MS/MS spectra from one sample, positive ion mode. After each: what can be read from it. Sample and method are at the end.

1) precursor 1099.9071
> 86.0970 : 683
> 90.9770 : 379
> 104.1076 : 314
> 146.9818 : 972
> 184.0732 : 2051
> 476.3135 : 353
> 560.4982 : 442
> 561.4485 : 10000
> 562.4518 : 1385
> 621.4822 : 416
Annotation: Composition C66H124NaO10+; not identified further. Another ion of the same compound would help confirm this. Some main peaks are unassigned, so the spectrum may be mixed. Retention 3952 s.

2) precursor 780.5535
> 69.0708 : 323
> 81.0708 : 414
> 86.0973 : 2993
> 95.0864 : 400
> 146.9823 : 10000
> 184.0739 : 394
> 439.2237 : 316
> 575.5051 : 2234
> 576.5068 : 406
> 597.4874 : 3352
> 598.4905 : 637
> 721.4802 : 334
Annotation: Assigned ions: 146.9823 C2H5NaO4P+, 86.0973 C5H12N+. C42H80NNaO8P+; most likely C42H80NO8P as [M+Na]+. No structure assigned. Likely class: Glycerophospholipids. Retention 3953 s.

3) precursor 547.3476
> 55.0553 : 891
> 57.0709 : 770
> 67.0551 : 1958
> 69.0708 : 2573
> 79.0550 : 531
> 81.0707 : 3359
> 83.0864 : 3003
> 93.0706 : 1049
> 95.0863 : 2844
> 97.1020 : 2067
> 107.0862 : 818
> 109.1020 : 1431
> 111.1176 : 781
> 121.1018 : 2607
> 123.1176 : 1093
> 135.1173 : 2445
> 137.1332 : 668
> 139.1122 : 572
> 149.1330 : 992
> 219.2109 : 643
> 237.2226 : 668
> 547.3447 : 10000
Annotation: Ranked ion formulas (unconfirmed): C28H51O10+ 0.64. If right, neutral C28H50O10, [M+H]+. Under C28H51O10+: peaks explained: 95.0863 C7H11+, 83.0864 C6H11+, 81.0707 C6H9+. Retention 3953 s.

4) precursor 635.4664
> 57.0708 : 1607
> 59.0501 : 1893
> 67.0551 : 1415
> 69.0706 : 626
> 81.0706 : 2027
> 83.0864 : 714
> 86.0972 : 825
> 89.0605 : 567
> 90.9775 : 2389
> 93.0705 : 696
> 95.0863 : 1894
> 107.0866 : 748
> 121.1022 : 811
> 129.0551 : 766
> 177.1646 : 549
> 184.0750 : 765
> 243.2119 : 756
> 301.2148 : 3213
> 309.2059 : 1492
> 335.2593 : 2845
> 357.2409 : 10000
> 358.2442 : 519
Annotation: Main product ions: 357.2409 C21H34NaO3+, 335.2593 C21H35O3+, 301.2148 C18H30NaO2+, 81.0706 C6H9+. C39H64NaO5+; most likely C39H64O5 as [M+Na]+. No structure assigned. Likely class: Glycerolipids. Retention 3953 s.

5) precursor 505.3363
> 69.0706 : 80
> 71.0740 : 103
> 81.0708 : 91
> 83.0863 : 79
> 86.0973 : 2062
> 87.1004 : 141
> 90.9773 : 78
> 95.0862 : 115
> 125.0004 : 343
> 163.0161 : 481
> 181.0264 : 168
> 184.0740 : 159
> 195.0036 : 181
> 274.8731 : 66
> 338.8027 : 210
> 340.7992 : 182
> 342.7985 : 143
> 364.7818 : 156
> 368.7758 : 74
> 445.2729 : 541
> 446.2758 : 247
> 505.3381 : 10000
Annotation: Low-mass fragments fit 95.0862 C7H11+, 86.0973 C5H12N+. Retention 3954 s.

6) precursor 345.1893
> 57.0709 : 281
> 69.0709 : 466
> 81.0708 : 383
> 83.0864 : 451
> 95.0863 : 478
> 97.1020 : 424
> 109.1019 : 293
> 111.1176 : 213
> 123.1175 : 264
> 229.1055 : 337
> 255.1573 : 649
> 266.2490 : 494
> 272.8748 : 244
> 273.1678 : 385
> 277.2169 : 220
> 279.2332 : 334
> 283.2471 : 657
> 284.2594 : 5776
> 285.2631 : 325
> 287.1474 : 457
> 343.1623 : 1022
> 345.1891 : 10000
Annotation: Low-mass fragments fit 109.1019 C8H13+, 97.1020 C7H13+, 95.0863 C7H11+, 83.0864 C6H11+, 81.0708 C6H9+. Retention 3954 s.

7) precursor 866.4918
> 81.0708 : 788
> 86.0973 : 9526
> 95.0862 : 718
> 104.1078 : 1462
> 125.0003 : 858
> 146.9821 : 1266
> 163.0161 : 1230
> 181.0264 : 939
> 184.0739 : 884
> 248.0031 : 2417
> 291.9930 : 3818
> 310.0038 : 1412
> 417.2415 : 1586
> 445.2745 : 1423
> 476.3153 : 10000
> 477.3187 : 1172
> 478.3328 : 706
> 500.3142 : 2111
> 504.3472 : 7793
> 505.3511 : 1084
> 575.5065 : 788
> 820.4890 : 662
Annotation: Low-mass fragments fit 104.1078 C5H14NO+, 95.0862 C7H11+, 86.0973 C5H12N+. Retention 3955 s.

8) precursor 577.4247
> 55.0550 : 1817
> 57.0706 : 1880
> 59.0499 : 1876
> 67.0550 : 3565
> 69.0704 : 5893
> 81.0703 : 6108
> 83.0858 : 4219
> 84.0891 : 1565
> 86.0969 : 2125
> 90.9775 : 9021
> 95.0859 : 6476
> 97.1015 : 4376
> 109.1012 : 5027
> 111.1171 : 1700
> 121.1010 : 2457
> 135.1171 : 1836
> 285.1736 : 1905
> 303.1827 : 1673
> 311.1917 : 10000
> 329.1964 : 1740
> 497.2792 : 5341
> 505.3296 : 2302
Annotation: Low-mass fragments fit 109.1012 C8H13+, 97.1015 C7H13+, 95.0859 C7H11+, 81.0703 C6H9+, 69.0704 C5H9+. Retention 3955 s.

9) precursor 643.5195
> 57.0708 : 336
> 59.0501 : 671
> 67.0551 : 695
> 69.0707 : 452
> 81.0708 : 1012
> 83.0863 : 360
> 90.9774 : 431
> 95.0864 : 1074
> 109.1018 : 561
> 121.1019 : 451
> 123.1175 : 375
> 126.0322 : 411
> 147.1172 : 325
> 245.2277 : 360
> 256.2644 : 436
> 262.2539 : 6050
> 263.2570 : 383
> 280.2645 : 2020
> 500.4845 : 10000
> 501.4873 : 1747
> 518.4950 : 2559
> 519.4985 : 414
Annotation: Fragments: 518.4950 C34H64NO2+, 500.4845 C34H62NO+, 262.2539 C18H32N+. Tentatively CCCCCCCCCC=CCCC=CC(O)C(COP(=O)(O)CCN)NC(=O)CCCCCCCCCCCCCCC or a related isomer (C36H71N2O5P, [M+H]+). Likely class: Sphingolipids. Retention 3956 s.
Possible structures for C36H71N2O5P [M+H]+ (probability): 0.28 CCCCCCCCCC=CCCC=CC(O)C(COP(=O)(O)CCN)NC(=O)CCCCCCCCCCCCCCC; 0.72 other

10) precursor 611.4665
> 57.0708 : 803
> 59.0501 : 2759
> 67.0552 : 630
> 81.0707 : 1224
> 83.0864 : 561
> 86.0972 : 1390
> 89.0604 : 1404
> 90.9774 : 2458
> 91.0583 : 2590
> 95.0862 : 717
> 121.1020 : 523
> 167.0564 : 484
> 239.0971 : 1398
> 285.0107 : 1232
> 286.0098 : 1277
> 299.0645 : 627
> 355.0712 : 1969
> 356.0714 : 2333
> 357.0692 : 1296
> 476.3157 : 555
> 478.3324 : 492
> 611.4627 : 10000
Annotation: Low-mass fragments fit 95.0862 C7H11+, 89.0604 C4H9O2+, 86.0972 C5H12N+, 83.0864 C6H11+, 81.0707 C6H9+. Retention 3956 s.

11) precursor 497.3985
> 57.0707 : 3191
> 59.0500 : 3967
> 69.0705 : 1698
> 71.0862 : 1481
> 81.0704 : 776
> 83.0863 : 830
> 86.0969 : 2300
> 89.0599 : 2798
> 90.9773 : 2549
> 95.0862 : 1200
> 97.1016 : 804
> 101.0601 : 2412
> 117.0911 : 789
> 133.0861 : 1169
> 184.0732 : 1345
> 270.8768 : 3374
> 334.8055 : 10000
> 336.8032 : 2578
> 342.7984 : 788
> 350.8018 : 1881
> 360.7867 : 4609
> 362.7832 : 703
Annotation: Low-mass fragments fit 101.0601 C5H9O2+, 89.0599 C4H9O2+, 86.0969 C5H12N+, 59.0500 C3H7O+, 57.0707 C4H9+. Retention 3956 s.

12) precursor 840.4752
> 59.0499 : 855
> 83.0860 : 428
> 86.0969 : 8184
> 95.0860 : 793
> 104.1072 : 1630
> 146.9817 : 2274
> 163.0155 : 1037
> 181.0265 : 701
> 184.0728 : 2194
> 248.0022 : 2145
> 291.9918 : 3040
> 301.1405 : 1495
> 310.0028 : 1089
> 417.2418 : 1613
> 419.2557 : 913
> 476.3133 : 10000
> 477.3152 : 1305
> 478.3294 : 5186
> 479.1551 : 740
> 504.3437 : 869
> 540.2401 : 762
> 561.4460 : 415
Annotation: Low-mass fragments fit 104.1072 C5H14NO+, 95.0860 C7H11+, 86.0969 C5H12N+, 59.0499 C3H7O+. Retention 3956 s.

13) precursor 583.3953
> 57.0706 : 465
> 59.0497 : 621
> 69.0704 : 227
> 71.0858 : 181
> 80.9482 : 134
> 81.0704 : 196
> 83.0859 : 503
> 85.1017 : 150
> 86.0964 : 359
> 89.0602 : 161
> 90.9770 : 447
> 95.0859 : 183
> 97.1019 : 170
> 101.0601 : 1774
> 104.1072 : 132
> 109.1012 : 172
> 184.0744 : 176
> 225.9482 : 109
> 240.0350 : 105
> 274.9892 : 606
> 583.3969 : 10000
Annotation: Low-mass fragments fit 101.0601 C5H9O2+, 86.0964 C5H12N+, 83.0859 C6H11+, 59.0497 C3H7O+, 57.0706 C4H9+. Retention 3957 s.

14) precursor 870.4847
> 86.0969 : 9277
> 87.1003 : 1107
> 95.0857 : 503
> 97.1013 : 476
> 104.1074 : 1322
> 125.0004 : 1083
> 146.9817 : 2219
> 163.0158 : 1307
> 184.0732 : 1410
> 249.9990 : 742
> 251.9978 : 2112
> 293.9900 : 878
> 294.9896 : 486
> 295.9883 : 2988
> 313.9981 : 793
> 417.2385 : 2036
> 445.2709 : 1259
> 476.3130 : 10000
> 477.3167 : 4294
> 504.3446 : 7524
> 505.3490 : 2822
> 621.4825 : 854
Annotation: Low-mass fragments fit 104.1074 C5H14NO+, 95.0857 C7H11+, 86.0969 C5H12N+. Retention 3958 s.

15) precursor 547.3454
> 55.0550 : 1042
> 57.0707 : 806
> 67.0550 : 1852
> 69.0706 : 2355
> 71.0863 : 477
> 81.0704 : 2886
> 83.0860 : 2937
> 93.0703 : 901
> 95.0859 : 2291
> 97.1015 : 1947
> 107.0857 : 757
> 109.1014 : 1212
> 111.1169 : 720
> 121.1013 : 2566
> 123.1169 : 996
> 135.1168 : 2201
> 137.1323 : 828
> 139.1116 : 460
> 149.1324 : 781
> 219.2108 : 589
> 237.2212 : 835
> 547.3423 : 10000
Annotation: Low-mass fragments fit 121.1013 C9H13+, 95.0859 C7H11+, 83.0860 C6H11+, 81.0704 C6H9+, 69.0706 C5H9+. Ranked ion formulas (unconfirmed): C32H51O5S+ 0.34; C28H51O10+ 0.10. Retention 3959 s.

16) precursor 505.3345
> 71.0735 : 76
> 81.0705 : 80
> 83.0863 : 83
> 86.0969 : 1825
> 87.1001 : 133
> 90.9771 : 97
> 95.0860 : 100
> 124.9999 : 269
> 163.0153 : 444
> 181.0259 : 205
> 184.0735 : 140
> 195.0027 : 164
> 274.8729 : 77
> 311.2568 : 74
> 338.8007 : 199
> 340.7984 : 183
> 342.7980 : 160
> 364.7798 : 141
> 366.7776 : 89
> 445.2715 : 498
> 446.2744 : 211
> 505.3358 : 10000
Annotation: Low-mass fragments fit 95.0860 C7H11+, 86.0969 C5H12N+. Retention 3960 s.

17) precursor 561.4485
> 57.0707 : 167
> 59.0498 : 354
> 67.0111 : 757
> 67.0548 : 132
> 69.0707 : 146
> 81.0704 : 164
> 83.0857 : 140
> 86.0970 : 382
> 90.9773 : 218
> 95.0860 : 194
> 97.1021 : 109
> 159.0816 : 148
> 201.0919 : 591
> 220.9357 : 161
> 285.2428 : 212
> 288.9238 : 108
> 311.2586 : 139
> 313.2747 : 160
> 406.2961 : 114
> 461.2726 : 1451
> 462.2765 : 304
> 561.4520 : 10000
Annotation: Low-mass fragments fit 95.0860 C7H11+, 86.0970 C5H12N+, 81.0704 C6H9+, 59.0498 C3H7O+, 57.0707 C4H9+. Retention 3961 s.

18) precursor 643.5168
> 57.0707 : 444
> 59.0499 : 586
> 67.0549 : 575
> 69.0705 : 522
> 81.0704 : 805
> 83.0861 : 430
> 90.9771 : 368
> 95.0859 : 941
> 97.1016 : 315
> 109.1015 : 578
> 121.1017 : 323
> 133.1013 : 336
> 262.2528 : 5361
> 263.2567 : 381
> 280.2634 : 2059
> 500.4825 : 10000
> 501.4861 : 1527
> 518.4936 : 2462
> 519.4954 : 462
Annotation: Main product ions: 500.4825 C34H62NO+, 262.2528 C18H32N+. Tentatively CCCCCCCCCC=CCCC=CC(O)C(COP(=O)(O)CCN)NC(=O)CCCCCCCCCCCCCCC or a related isomer (C36H71N2O5P, [M+H]+). Likely class: Sphingolipids. Retention 3961 s.
Possible structures for C36H71N2O5P [M+H]+ (probability): 0.28 CCCCCCCCCC=CCCC=CC(O)C(COP(=O)(O)CCN)NC(=O)CCCCCCCCCCCCCCC; 0.72 other

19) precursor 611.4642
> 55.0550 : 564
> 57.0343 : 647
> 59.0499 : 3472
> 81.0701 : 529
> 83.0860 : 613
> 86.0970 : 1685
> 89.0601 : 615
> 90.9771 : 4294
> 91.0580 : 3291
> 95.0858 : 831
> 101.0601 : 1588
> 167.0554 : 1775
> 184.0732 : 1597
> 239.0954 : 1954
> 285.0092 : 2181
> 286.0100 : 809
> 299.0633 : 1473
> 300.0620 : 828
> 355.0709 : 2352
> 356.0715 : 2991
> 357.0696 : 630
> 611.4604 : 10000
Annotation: Low-mass fragments fit 101.0601 C5H9O2+, 95.0858 C7H11+, 86.0970 C5H12N+, 59.0499 C3H7O+, 57.0343 C3H5O+. Retention 3962 s.

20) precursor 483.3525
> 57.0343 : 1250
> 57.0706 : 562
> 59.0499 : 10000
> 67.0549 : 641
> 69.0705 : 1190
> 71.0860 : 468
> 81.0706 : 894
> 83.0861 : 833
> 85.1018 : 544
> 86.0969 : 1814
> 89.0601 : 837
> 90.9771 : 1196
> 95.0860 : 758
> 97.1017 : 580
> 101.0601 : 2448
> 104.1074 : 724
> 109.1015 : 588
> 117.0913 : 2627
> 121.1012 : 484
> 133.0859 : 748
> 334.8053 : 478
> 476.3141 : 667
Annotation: Low-mass fragments fit 117.0913 C6H13O2+, 101.0601 C5H9O2+, 86.0969 C5H12N+, 59.0499 C3H7O+, 57.0343 C3H5O+. Retention 3962 s.

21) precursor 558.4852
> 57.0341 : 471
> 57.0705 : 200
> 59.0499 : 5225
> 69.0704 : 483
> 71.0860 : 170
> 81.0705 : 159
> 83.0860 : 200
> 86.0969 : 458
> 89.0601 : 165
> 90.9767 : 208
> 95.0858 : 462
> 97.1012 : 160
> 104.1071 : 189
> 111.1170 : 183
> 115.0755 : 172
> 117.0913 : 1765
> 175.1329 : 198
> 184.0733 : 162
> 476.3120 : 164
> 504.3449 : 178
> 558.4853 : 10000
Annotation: Likely the lipid Cer 34:2;O2 (C34H65NO3, [M+Na]+). Another ion of the same compound would help confirm this. Retention 3962 s.

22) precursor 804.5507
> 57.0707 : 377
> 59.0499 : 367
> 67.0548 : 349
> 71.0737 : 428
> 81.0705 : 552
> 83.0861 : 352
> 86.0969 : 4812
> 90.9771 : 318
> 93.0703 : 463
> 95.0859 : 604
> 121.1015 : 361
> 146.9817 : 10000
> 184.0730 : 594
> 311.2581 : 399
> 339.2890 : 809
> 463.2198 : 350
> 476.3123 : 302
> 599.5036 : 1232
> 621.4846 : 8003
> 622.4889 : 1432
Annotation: Assigned ions: 146.9817 C2H5NaO4P+, 86.0969 C5H12N+. C44H80NNaO8P+; most likely C44H80NO8P as [M+Na]+. No structure assigned. Likely class: Glycerophospholipids. Retention 3963 s.

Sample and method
Organism or sample type: Bathymodiolus azoricus
Mass spectrometer: Q Exactive
Preparation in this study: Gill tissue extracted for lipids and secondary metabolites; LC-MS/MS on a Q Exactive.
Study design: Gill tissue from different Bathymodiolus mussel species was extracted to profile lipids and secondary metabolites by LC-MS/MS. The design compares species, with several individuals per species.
Material: gill tissue
Dataset: Bathymodiolus comp
Tags: metabolomics
Accession: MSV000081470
